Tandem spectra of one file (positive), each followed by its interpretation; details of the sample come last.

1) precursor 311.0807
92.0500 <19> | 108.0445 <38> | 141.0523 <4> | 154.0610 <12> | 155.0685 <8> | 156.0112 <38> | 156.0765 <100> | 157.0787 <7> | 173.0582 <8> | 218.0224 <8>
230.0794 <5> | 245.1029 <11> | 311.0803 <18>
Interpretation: Likely Sulfadimethoxine, COc1cc(NS(=O)(=O)c2ccc(N)cc2)nc(OC)n1 (C12H14N4O4S, [M+H]+). Class: Benzene and substituted derivatives. (p = 0.79). Elutes at 265 s.
Structure candidates for C12H14N4O4S [M+H]+, most likely first: Sulfadimethoxine, COc1cc(NS(=O)(=O)c2ccc(N)cc2)nc(OC)n1: 0.79; sulphamoprine, COc1cc(OC)nc(NS(=O)(=O)c2ccc(N)cc2)n1: 0.09; Sulfadoxine, COc1ncnc(NS(=O)(=O)c2ccc(N)cc2)c1OC: 0.05; other: 0.07
Fragment ions: m/z 311.0803 precursor; m/z 245.1029 C12H13N4O2+; m/z 218.0224 C6H8N3O4S+; m/z 156.0765 C6H10N3O2+; m/z 156.0112 C6H6NO2S+; m/z 154.0610 C6H8N3O2+; m/z 108.0445 C6H6NO+; m/z 92.0500 C6H6N+

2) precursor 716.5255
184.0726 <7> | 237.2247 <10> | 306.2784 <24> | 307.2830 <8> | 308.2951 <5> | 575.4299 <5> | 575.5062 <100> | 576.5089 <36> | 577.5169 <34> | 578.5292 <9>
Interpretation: Ion formula probably C39H75NO8P+. A better scan would help confirm this. (p = 0.83). Elutes at 565 s.
Fragment ions: m/z 577.5169 C37H69O4+; m/z 575.5062 C37H67O4+; m/z 308.2951 C20H38NO+; m/z 306.2784 C20H36NO+; m/z 184.0726 C5H15NO4P+

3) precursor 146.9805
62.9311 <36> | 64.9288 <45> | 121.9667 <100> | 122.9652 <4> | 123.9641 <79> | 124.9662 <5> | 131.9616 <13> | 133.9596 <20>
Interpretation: Likely inorganic or metal-containing ion. (p = 0.80). Elutes at 617 s.

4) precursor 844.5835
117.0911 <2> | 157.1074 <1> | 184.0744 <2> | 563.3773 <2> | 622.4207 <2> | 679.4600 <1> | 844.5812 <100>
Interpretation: Ion formula probably C49H83NO8P+. A better scan would help confirm this. (p = 0.74). Elutes at 632 s.
Fragment ions: m/z 844.5812 precursor; m/z 622.4207 C35H61NO6P+; m/z 184.0744 C5H15NO4P+; m/z 117.0911 C6H13O2+

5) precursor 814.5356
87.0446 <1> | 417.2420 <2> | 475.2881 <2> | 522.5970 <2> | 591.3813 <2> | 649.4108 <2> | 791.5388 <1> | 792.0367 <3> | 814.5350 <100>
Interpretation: Ion formula probably C47H77NO8P+. A better scan would help confirm this. Elutes at 637 s.

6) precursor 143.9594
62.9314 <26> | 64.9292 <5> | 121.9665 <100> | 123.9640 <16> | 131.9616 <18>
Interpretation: Likely inorganic or metal-containing ion. (p = 0.80). Elutes at 655 s.

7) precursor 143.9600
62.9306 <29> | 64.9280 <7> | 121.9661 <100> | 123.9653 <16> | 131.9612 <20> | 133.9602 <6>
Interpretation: Likely inorganic or metal-containing ion. (p = 0.80). Elutes at 668 s.

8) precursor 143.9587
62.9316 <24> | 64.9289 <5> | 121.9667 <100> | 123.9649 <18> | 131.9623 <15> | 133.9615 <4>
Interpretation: Likely inorganic or metal-containing ion. (p = 0.80). Elutes at 670 s.

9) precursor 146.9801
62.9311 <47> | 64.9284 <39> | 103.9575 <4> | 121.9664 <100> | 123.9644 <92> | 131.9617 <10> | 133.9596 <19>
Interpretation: Likely inorganic or metal-containing ion. (p = 0.80). Elutes at 681 s.

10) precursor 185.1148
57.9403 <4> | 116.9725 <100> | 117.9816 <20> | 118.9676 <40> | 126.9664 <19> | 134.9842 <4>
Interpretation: Likely inorganic or metal-containing ion. (p = 0.80). Elutes at 686 s.

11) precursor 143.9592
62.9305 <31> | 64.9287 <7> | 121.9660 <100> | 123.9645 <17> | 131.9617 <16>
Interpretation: Likely inorganic or metal-containing ion. (p = 0.80). Elutes at 696 s.

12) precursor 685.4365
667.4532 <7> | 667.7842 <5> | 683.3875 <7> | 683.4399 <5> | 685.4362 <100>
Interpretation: Ion formula probably C42H63NaO4P+. This ion alone may not settle the call. Elutes at 709 s.

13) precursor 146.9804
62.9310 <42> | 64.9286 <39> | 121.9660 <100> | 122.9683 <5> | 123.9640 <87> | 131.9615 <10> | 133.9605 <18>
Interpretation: Likely inorganic or metal-containing ion. (p = 0.80). Elutes at 715 s.

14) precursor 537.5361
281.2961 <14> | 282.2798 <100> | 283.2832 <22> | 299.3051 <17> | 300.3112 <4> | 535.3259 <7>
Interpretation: [M+H]+ of C34H68N2O2; a weak lead is N-[2-(hexadecanoylamino)ethyl]hexadecanamide, CCCCCCCCCCCCCCCC(=O)NCCNC(=O)CCCCCCCCCCCCCCC or something close to it. Class: Fatty Acyls. (p = 0.68). Elutes at 722 s.
Structure candidates for C34H68N2O2 [M+H]+, most likely first: N-[2-(hexadecanoylamino)ethyl]hexadecanamide, CCCCCCCCCCCCCCCC(=O)NCCNC(=O)CCCCCCCCCCCCCCC: 0.68; other: 0.32
Fragment ions: m/z 299.3051 C18H39N2O+; m/z 282.2798 C18H36NO+; m/z 281.2961 C18H37N2+

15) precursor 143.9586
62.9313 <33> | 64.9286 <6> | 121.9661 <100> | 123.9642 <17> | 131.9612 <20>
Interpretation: Likely inorganic or metal-containing ion. (p = 0.80). Elutes at 730 s.

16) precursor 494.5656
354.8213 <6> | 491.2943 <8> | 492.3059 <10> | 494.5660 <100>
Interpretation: Ion formula probably C34H72N+. Elutes at 734 s.

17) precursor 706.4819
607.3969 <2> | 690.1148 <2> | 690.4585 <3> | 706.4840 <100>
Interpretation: Ion formula probably C37H71NO9P+. The selected precursor is its M+2 isotope peak. Elutes at 740 s.

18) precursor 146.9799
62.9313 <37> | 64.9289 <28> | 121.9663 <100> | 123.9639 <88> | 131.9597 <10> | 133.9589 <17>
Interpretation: Likely inorganic or metal-containing ion. (p = 0.80). Elutes at 745 s.

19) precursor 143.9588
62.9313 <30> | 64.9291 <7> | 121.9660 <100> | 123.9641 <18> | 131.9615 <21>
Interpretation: Likely inorganic or metal-containing ion. (p = 0.80). Elutes at 760 s.

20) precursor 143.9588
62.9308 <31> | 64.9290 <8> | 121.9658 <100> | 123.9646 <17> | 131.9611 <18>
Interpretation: Likely inorganic or metal-containing ion. (p = 0.80). Elutes at 770 s.

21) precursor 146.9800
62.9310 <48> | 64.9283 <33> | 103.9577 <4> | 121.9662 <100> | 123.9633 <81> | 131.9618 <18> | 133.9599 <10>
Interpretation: Likely inorganic or metal-containing ion. (p = 0.80). Elutes at 776 s.

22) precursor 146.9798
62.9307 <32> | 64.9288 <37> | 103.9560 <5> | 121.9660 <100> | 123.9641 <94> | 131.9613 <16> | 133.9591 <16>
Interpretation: Likely inorganic or metal-containing ion. (p = 0.80). Elutes at 777 s.

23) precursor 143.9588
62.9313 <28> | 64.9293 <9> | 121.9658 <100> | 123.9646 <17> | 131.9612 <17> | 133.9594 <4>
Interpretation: Likely inorganic or metal-containing ion. (p = 0.80). Elutes at 783 s.

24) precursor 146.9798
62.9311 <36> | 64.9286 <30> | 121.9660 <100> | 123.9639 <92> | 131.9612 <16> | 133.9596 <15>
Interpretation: Likely inorganic or metal-containing ion. (p = 0.80). Elutes at 787 s.

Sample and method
Source given for the study: food metagenome
MS platform: maXis
Food category: food_source_plant
Material: Pretzels_NFS
Method: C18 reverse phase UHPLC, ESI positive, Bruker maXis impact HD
Setting: solid material, frozen
Extract: ethanol-water (19:1)
Study: GFOP - Food - Beverage - Data set 1
Tags: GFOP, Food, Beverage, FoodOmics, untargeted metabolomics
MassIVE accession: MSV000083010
